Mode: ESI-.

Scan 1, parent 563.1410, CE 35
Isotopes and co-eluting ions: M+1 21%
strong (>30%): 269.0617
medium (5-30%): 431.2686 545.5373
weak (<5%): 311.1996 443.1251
Ion formula probably C26H27O14-. Estimated probability 0.63. RT 98.6 min.

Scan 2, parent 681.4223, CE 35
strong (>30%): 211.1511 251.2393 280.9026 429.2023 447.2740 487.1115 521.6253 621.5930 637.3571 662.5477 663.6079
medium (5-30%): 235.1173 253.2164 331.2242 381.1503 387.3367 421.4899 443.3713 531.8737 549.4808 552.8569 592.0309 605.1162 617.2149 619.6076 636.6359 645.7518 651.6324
Ion formula probably C37H61O11-. A better scan would help confirm this. Much of the strong signal is not assigned to this ion. The spectrum may be mixed. RT 98.9 min.

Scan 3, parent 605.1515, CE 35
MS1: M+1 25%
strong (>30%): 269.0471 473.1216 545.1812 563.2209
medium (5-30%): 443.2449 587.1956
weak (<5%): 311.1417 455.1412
Ion formula probably C28H29O15-. A better scan would help confirm this. RT 98.6 min.

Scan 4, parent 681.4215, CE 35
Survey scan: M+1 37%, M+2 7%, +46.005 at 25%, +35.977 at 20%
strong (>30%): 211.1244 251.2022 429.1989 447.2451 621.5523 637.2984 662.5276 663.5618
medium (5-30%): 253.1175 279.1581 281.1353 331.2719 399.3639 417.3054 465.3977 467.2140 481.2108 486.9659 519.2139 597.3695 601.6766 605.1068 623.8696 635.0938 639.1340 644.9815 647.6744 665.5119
Ion formula probably C37H61O11-. A better scan would help confirm this. Much of the strong signal is not assigned to this ion. RT 99.0 min.

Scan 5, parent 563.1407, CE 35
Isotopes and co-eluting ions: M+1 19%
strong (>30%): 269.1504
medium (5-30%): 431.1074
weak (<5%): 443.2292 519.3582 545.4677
The ion is C26H27O14-. A better scan would help confirm this. Much of the strong signal is not assigned to this ion. RT 98.2 min.

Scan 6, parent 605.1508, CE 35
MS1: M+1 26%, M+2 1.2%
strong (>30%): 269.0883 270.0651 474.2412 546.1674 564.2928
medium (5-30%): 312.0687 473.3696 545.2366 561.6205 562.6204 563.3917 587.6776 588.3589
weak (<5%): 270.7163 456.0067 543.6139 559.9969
Ion formula probably C28H29O15-. Much of the strong signal is not assigned to this ion. RT 98.6 min.

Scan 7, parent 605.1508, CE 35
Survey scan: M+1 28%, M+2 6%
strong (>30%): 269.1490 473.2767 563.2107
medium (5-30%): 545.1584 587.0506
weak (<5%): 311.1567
Ion formula probably C28H29O15-. A better scan would help confirm this. Much of the strong signal is not assigned to this ion. RT 98.2 min.

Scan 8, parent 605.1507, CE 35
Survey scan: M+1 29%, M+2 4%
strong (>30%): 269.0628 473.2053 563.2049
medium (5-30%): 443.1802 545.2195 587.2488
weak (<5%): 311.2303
Ion formula probably C28H29O15-. A better scan would help confirm this. Much of the strong signal is not assigned to this ion. RT 98.2 min.

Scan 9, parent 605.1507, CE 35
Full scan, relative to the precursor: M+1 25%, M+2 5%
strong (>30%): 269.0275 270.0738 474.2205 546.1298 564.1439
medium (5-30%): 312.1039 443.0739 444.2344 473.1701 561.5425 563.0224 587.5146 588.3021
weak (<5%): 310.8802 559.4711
Ion formula probably C28H29O15-. A better scan would help confirm this. Much of the strong signal is not assigned to this ion. RT 98.5 min.

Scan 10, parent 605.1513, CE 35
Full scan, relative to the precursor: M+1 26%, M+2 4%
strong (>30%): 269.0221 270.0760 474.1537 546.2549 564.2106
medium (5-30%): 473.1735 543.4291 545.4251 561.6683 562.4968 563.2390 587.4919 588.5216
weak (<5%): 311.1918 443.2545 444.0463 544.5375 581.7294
Ion formula probably C28H29O15-. A better scan would help confirm this. Much of the strong signal is not assigned to this ion. RT 99.0 min.

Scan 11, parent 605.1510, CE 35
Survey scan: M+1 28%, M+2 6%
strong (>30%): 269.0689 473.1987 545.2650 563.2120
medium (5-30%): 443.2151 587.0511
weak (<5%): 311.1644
Ion formula probably C28H29O15-. Much of the strong signal is not assigned to this ion. RT 98.7 min.

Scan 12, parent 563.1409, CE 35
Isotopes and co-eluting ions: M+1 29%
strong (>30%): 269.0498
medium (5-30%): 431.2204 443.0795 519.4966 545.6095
The ion is C26H27O14-. A better scan would help confirm this. RT 98.3 min.

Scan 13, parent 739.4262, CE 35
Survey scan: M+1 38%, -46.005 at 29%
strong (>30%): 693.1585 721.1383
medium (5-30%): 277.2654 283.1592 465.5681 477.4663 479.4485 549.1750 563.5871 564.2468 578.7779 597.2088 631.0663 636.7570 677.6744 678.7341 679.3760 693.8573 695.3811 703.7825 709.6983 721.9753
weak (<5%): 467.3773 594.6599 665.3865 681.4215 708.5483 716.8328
Ion formula probably C39H63O13-. Much of the strong signal is not assigned to this ion. RT 98.8 min.

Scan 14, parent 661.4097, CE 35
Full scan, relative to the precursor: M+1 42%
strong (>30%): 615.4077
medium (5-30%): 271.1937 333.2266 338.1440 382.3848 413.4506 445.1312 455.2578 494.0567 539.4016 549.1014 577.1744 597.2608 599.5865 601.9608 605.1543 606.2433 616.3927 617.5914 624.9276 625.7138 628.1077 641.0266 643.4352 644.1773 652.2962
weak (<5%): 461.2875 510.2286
Ion formula probably C41H57O7-. Much of the strong signal is not assigned to this ion. RT 99.0 min.

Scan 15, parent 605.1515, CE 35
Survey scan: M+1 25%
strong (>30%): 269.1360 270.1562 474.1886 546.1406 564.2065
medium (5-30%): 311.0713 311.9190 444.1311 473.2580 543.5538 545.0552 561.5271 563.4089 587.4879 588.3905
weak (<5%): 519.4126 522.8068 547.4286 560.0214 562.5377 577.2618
Ion formula probably C28H29O15-. A better scan would help confirm this. Much of the strong signal is not assigned to this ion. RT 98.7 min.

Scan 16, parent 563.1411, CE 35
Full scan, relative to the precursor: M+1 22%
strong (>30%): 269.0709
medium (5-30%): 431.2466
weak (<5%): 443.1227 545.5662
The ion is C26H27O14-. A better scan would help confirm this. Much of the strong signal is not assigned to this ion. RT 98.7 min.

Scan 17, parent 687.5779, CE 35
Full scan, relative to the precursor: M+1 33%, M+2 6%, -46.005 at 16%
strong (>30%): 641.5701 [C39H77O6- (CH2O2 lost)]
medium (5-30%): 433.3485 642.9554 669.3500
weak (<5%): 255.2409 345.3727 402.2689 555.3740 557.5291 605.1091 623.5848 625.9644 626.5653 627.4326 651.6615 652.8887 670.8192
Ion formula probably C40H79O8-. Estimated probability 0.59. RT 98.8 min.

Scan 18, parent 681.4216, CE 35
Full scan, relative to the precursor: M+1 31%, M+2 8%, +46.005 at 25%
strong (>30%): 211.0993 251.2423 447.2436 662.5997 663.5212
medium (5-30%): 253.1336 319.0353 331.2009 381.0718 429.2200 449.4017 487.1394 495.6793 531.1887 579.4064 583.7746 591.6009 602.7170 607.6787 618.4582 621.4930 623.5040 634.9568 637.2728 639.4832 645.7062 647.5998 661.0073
Ion formula probably C37H61O11-. A better scan would help confirm this. Much of the strong signal is not assigned to this ion. RT 99.0 min.

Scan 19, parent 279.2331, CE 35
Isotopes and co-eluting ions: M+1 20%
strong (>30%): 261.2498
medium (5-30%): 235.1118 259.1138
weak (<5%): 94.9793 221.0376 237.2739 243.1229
Ion formula probably C18H31O2-. Much of the strong signal is not assigned to this ion. RT 98.2 min.

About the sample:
Listed for the study as a whole: Petroselinum crispum, blank sample
Mass spectrometer: LTQ-FT (Thermo Fisher Scientific)
Sample metadata: cultivar: Paramount; tissue: shoot; organism: Petroselinum crispum
Study: LC-MS analysis of parsley
